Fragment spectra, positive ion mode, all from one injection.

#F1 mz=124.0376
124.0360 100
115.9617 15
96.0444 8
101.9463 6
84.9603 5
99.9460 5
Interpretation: Reads as inorganic or metal-containing ion. A better scan would help confirm this. (p = 0.76). It comes off at 7.7 min.

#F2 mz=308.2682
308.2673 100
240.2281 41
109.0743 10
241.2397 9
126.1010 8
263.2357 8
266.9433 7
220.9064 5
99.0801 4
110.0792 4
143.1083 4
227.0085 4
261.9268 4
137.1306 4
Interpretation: Ion formula C18H34N3O+; adduct and structure open. A better scan would help confirm this. It comes off at 7.7 min.

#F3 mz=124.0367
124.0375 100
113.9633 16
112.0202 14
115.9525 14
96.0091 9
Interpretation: Reads as inorganic or metal-containing ion. A better scan would help confirm this. (p = 0.77). It comes off at 7.7 min.

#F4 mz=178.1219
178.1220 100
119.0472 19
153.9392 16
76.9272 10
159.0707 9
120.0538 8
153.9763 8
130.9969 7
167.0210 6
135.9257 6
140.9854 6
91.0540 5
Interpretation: Ion formula C11H16NO+; adduct and structure open. A better scan would help confirm this. It comes off at 7.9 min.

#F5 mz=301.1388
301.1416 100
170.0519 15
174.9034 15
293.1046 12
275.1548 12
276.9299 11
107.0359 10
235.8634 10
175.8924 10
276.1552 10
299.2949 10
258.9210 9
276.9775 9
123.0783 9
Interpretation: Best ion formula, uncertain: C16H22NaO4+. A better scan would help confirm this. It comes off at 8.1 min.

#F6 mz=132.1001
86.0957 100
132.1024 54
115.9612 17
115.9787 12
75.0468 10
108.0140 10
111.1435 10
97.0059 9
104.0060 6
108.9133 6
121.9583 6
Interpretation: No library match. Formula: undetermined. Mass differences fit CH2O2 to 86.0957. It comes off at 8.2 min.

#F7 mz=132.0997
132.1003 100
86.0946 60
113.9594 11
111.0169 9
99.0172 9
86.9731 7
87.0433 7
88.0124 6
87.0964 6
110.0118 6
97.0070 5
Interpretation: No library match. Formula: undetermined. Mass differences fit CH2O2 to 86.0946. It comes off at 8.2 min.

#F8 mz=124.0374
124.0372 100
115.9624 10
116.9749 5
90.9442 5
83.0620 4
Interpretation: Best ion formula, uncertain: C4H7NNaO2+. A better scan would help confirm this. It comes off at 8.2 min.

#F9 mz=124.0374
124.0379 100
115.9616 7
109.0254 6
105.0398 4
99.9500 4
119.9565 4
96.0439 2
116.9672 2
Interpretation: Best ion formula, uncertain: C4H7NNaO2+. A better scan would help confirm this. It comes off at 8.3 min.

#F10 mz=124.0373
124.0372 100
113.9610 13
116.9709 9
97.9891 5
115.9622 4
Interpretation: Best ion formula, uncertain: C4H7NNaO2+. A better scan would help confirm this. It comes off at 8.3 min.

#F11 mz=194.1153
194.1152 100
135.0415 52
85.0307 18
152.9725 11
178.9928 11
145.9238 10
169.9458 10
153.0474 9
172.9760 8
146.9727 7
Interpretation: Ion formula C11H16NO2+; adduct and structure open. A better scan would help confirm this. Much of the strong signal is not assigned to this ion. It comes off at 8.3 min.

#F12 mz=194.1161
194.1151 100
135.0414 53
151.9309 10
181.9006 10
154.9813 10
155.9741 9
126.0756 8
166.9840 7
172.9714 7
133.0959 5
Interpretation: Ion formula C11H16NO2+; adduct and structure open. A better scan would help confirm this. It comes off at 8.4 min.

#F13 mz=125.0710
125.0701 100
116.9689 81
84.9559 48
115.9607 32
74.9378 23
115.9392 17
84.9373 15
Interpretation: Best ion formula, uncertain: C6H9N2O+. It comes off at 8.6 min.

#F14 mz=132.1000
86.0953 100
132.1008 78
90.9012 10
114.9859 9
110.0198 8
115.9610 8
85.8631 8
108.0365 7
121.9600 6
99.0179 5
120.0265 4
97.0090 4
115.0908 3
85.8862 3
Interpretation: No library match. Formula: undetermined. Mass differences fit CH2O2 to 86.0953. It comes off at 8.7 min.

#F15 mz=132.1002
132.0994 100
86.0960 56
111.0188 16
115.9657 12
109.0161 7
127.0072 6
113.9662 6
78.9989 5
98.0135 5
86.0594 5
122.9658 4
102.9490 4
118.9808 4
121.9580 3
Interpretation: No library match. Formula: undetermined. It comes off at 8.7 min.

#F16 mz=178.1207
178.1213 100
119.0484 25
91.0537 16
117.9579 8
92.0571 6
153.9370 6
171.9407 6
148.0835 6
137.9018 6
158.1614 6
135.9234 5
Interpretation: Ion formula C11H16NO+; adduct and structure open. A better scan would help confirm this. It comes off at 9.0 min.

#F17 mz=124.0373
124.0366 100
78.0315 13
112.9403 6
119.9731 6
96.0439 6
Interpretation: Best ion formula, uncertain: C4H7NNaO2+. It comes off at 9.4 min.

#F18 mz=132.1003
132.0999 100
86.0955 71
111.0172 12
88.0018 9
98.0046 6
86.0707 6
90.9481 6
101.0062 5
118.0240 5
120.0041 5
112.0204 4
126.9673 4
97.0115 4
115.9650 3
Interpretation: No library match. Formula: undetermined. Mass differences fit CH2O2 to 86.0955. It comes off at 9.8 min.

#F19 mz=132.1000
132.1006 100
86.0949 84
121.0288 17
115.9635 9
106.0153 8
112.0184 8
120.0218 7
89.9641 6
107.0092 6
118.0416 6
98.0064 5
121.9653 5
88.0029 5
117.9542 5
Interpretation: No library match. Formula: undetermined. Mass differences fit CH2O2 to 86.0949. It comes off at 9.8 min.

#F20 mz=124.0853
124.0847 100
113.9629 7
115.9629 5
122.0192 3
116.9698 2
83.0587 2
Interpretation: Reads as inorganic or metal-containing ion. A better scan would help confirm this. (p = 0.78). It comes off at 9.9 min.

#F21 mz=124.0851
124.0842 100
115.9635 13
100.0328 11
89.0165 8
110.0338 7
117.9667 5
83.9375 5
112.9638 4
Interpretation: Reads as inorganic or metal-containing ion. A better scan would help confirm this. (p = 0.68). It comes off at 9.9 min.

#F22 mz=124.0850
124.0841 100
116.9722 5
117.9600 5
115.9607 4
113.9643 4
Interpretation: Reads as inorganic or metal-containing ion. A better scan would help confirm this. (p = 0.76). It comes off at 10.0 min.

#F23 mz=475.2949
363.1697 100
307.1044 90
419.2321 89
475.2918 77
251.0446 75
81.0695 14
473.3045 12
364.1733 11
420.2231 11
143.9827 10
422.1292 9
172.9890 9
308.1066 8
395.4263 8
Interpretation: Best ion formula, uncertain: C28H44O4P+. A better scan would help confirm this. (p = 0.80). It comes off at 10.0 min.
Peak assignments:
  475.2918 C28H44O4P+ precursor
  419.2321 C24H36O4P+ (loss of C4H8)
  363.1697 C20H28O4P+
  251.0446 C12H12O4P+
  81.0695 C6H9+
Chance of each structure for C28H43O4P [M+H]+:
  0.14 CC(C)(C)CC(C)(C)c1ccc(OP(=O)(O)Oc2ccc(C(C)(C)CC(C)(C)C)cc2)cc1
  0.03 bis(2,4-ditert-butylphenyl) hydrogen phosphate, CC(C)(C)c1ccc(OP(=O)(O)Oc2ccc(C(C)(C)C)cc2C(C)(C)C)c(C(C)(C)C)c1
  0.03 bis(4-octylphenyl) hydrogen phosphate, CCCCCCCCc1ccc(OP(=O)(O)Oc2ccc(CCCCCCCC)cc2)cc1
  0.80 something else

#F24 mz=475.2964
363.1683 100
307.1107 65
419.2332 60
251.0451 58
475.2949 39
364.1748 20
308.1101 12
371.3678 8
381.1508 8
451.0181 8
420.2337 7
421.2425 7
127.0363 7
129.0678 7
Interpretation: Likely formula C28H43O4P ([M+H]+, ion C28H44O4P+). (p = 0.85). It comes off at 10.0 min.
Peak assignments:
  475.2949 C28H44O4P+ precursor
  419.2332 C24H36O4P+ (loss of C4H8)
  363.1683 C20H28O4P+
  307.1107 C16H20O4P+
  251.0451 C12H12O4P+
Chance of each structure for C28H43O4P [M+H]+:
  0.30 bis(2,4-ditert-butylphenyl) hydrogen phosphate, CC(C)(C)c1ccc(OP(=O)(O)Oc2ccc(C(C)(C)C)cc2C(C)(C)C)c(C(C)(C)C)c1
  0.07 bis(2,6-ditert-butylphenyl) hydrogen phosphate, CC(C)(C)c1cccc(C(C)(C)C)c1OP(=O)(O)Oc1c(C(C)(C)C)cccc1C(C)(C)C
  0.04 CC(C)(C)CC(C)(C)c1ccc(OP(=O)(O)Oc2ccc(C(C)(C)CC(C)(C)C)cc2)cc1
  0.03 bis(3,5-ditert-butylphenyl) hydrogen phosphate, CC(C)(C)c1cc(OP(=O)(O)Oc2cc(C(C)(C)C)cc(C(C)(C)C)c2)cc(C(C)(C)C)c1
  0.56 something else

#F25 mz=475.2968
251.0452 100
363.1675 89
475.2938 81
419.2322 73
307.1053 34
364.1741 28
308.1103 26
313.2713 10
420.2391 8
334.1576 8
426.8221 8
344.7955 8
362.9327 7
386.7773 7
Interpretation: Best ion formula, uncertain: C28H44O4P+. A better scan would help confirm this. It comes off at 10.0 min.

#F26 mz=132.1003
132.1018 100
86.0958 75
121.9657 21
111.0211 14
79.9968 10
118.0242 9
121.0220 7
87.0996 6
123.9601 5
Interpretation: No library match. Formula: undetermined. Mass differences fit CH2O2 to 86.0958. It comes off at 10.4 min.

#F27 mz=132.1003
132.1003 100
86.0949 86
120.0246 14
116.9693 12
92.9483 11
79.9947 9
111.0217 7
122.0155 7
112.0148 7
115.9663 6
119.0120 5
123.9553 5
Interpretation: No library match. Formula: undetermined. Mass differences fit CH2O2 to 86.0949. It comes off at 10.4 min.

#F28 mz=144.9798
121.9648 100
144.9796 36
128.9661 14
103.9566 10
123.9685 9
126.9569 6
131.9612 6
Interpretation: Reads as inorganic or metal-containing ion. (p = 0.80). It comes off at 10.4 min.

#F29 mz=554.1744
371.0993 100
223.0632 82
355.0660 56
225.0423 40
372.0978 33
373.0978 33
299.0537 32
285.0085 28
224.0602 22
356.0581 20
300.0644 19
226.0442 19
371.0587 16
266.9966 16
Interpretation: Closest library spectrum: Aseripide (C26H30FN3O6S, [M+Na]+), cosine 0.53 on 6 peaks; too weak to name it. Formula: undetermined. It comes off at 10.5 min.

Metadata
Acquired on: maXis
Study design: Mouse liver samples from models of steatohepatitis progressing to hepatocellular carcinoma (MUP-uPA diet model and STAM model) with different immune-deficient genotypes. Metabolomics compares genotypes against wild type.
Run type: blank
Study: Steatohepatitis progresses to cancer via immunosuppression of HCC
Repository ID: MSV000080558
